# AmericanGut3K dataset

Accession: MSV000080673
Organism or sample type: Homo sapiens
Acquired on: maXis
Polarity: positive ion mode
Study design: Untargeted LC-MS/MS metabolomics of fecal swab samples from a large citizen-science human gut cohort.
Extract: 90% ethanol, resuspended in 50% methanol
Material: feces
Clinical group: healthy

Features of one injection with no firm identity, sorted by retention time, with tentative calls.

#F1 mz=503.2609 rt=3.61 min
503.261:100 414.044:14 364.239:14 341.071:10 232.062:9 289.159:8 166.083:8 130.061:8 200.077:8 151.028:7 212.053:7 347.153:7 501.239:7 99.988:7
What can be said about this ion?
Best ion formula, uncertain: C26H40NaO8+. This scan alone may not settle the call.

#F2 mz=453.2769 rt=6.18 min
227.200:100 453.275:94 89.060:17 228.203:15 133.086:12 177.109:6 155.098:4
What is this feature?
Low-mass fragments fit 133.086 C6H13O3+, 89.060 C4H9O2+. Often a marker: 89.060 (polyethylene glycol unit); isomers are possible.

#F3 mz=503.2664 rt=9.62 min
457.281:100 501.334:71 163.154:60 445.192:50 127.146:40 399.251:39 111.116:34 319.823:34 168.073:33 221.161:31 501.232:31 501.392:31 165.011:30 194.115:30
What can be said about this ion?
Low-mass fragments fit 163.154 C6H19N4O+, 111.116 C8H15+.

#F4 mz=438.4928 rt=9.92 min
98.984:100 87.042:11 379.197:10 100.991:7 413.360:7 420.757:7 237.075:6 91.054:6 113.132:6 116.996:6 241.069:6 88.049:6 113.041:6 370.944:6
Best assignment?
Low-mass fragments fit 113.132 C8H17+, 91.054 C7H7+.

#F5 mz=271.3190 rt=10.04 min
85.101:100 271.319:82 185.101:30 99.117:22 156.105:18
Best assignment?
Best ion formula, uncertain: C18H40N+. What was isolated is the M+1 isotope of that ion. Estimated probability 0.86.
